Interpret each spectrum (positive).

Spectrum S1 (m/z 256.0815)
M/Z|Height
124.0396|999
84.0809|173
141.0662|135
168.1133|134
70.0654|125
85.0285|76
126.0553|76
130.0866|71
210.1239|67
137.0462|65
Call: Candidate ion formulas, none certain: C11H14NO6+ 0.50. If right, neutral C11H13NO6, [M+H]+. If C11H14NO6+: fragment formulas: 126.0553 C6H8NO2+, 124.0396 C6H6NO2+, 85.0285 C4H5O2+, 84.0809 C5H10N+, 70.0654 C4H8N+. Precursor loses C5H8O4 to 124.0396. Retention 0.3 min.

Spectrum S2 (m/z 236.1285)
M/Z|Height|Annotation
195.1233|999|
89.0598|925|
133.0862|404|
192.1023|294|C11H14NO2+ (C2H4O lost)
220.0970|253|C12H14NO3+ (CH4 lost)
193.9306|218|
192.0659|198|C10H10NO3+ (C3H8 lost)
221.1285|155|
215.9116|133|
174.0553|130|C10H8NO2+ (C3H10O lost)
Call: Ion formula C13H18NO3+; adduct and structure open. A better scan would help confirm this. (p = 0.96). Retention 0.5 min.

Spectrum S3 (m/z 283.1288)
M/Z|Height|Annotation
142.0502|999|C6H8NO3+
89.0598|759|C4H9O2+
239.1489|488|
238.0711|472|C11H12NO5+ (C2H7N lost)
133.0863|467|C6H13O3+
114.0552|286|C5H8NO2+
84.0445|232|C4H6NO+
70.0654|192|C4H8N+
81.0700|151|C6H9+
140.0710|150|C7H10NO2+
Call: Likely formula C13H15NO5 ([M+NH4]+, ion C13H19N2O5+). Class: Carboxylic acids and derivatives. (p = 0.84). Retention 1.1 min.

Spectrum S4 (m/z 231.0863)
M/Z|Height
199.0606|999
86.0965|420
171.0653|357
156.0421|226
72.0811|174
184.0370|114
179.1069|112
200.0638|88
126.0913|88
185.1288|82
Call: Precursor loses CH4O to 199.0606, C2H4O2 to 171.0653. Fragments with one fitting formula: 126.0913 C7H12NO+, 72.0811 C4H10N+. Retention 1.9 min.

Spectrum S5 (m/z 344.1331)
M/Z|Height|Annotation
147.0443|999|C9H7O2+
165.0548|783|C9H9O3+
86.0965|574|
116.0708|559|
186.1241|462|
70.0654|285|
211.1445|265|
72.0811|248|
215.1392|235|
85.0286|191|C4H5O2+
Call: Ion formula probably C15H22NO8+. A better scan would help confirm this. (p = 0.75). Retention 2.0 min.

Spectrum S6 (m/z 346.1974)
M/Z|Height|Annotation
211.0758|999|
86.0965|640|C5H12N+
72.0811|542|C4H10N+
201.1241|496|C9H17N2O3+
180.1023|431|C10H14NO2+
189.1237|350|C8H17N2O3+
143.1182|319|C7H15N2O+
132.1024|224|C6H14NO2+
107.0493|207|C7H7O+
253.0860|198|
Call: Ion formula probably C15H28N3O6+. (p = 0.58). Retention 2.3 min.
Chance of each structure for C15H27N3O6 [M+H]+: Leu-Asp-Val, CC(C)CC(N)C(=O)NC(CC(=O)O)C(=O)NC(C(=O)O)C(C)C 0.14; Val-Asp-Ile, CCC(C)C(NC(=O)C(CC(=O)O)NC(=O)C(N)C(C)C)C(=O)O 0.08; Val-Asp-Leu, CC(C)CC(NC(=O)C(CC(=O)O)NC(=O)C(N)C(C)C)C(=O)O 0.04; Ile-Asp-Val, CCC(C)C(N)C(=O)NC(CC(=O)O)C(=O)NC(C(=O)O)C(C)C 0.04; not listed 0.70

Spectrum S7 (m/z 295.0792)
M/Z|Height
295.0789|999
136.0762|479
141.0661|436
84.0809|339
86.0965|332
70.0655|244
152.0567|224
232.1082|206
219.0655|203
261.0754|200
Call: Fragments with one fitting formula: 141.0661 C6H9N2O2+, 136.0762 C8H10NO+, 86.0965 C5H12N+, 84.0809 C5H10N+, 70.0655 C4H8N+. Commonly read as 136.0762 (tyrosine immonium), 86.0965 (leucine or isoleucine immonium), 84.0809 (lysine or pipecolate immonium), though other structures fit. Retention 2.4 min.

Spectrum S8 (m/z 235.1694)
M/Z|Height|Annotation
218.0813|999|
107.0857|920|C8H11+
235.1694|761|C15H23O2+ precursor
101.0598|670|C5H9O2+
121.1014|607|C9H13+
119.0859|572|C9H11+
135.1172|571|C10H15+
175.1484|524|C13H19+ (C2H4O2 lost)
93.0700|484|C7H9+
133.1016|468|C10H13+
Call: Ion formula C15H23O2+; adduct and structure open. (p = 1.00). Retention 2.5 min.

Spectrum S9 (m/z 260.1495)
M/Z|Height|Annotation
179.1069|999|C11H15O2+ (CH7NO3 lost)
101.0598|486|C5H9O2+
227.1280|481|
225.1122|459|C12H17O4+ (H2O + NH3 lost)
225.1486|454|
209.1540|450|
207.1383|443|
121.1014|432|C9H13+
165.0912|426|C10H13O2+ (C2H9NO3 lost)
119.0858|393|C9H11+
Call: Ion formula probably C12H22NO5+. (p = 0.86). Retention 2.7 min.

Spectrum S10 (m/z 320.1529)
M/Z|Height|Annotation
132.0295|999|C4H6NO4+
101.0598|773|C5H9O2+
111.0807|418|C7H11O+
176.0708|362|C10H10NO2+
206.0487|346|C7H12NO4S+
146.0966|275|C10H12N+
109.0651|237|C7H9O+
303.1710|206|
109.1015|192|C8H13+
93.0700|184|C7H9+
Call: Ion formula probably C14H26NO5S+. (p = 0.76). Retention 2.7 min.

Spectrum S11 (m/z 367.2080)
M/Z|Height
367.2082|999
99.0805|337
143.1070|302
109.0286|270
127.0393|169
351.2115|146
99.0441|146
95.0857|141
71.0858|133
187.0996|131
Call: Candidate ion formulas, none certain: C15H31N2O8+ 0.61. If right, neutral C15H30N2O8, [M+H]+. If C15H31N2O8+: fragment formulas: 143.1070 C8H15O2+, 127.0393 C6H7O3+, 109.0286 C6H5O2+, 99.0805 C6H11O+, 99.0441 C5H7O2+, 95.0857 C7H11+, 71.0858 C5H11+. Retention 2.8 min.

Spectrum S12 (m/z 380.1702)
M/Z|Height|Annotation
207.0655|999|C11H11O4+
181.0498|978|C9H9O4+
121.0651|970|C8H9O+
208.0690|494|
187.1443|407|
86.0966|359|
95.0856|341|C7H11+
380.1718|289|C19H26NO7+ precursor
138.0917|288|
81.0701|271|C6H9+
Call: Ion formula probably C19H26NO7+. (p = 0.69). Retention 2.8 min.

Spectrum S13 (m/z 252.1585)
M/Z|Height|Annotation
252.1595|999|C14H22NO3+ precursor
234.1489|832|C14H20NO2+ (H2O lost)
235.1805|400|
59.0496|210|C3H7O+
93.0700|150|C7H9+
206.1544|137|C13H20NO+ (CH2O2 lost)
133.1015|137|C10H13+
235.1529|120|
123.0807|110|C8H11O+
95.0856|109|C7H11+
Call: Ion formula probably C14H22NO3+. (p = 0.79). Retention 2.8 min.

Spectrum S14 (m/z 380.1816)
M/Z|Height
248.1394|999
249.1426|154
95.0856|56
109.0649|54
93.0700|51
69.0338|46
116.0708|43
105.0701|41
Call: Candidate ion formulas, none certain: C18H26N3O6+ 0.66. If right, neutral C18H25N3O6, [M+H]+. If C18H26N3O6+: main product ions: 248.1394 C13H18N3O2+, 116.0708 C5H10NO2+, 109.0649 C7H9O+, 105.0701 C8H9+, 95.0856 C7H11+, 93.0700 C7H9+, 69.0338 C4H5O+. Precursor loses C5H8O4 to 248.1394. Retention 3.0 min.

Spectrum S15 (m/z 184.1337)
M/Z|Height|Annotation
184.1336|999|C10H18NO2+ precursor
86.0601|692|C4H8NO+ (C6H10O lost)
99.0805|234|C6H11O+ (C4H7NO lost)
81.0700|129|C6H9+
98.0601|102|C5H8NO+ (C5H10O lost)
153.0548|87|
107.0856|68|C8H11+ (C2H7NO2 lost)
125.0600|61|C7H9O2+ (C3H9N lost)
109.1013|60|C8H13+ (C2H5NO2 lost)
121.1014|59|C9H13+ (CH5NO2 lost)
Call: Likely formula C10H17NO2 ([M+H]+, ion C10H18NO2+). (p = 0.75). Retention 3.0 min.

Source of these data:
Sample origin: Homo sapiens
MS platform: Q Exactive
Study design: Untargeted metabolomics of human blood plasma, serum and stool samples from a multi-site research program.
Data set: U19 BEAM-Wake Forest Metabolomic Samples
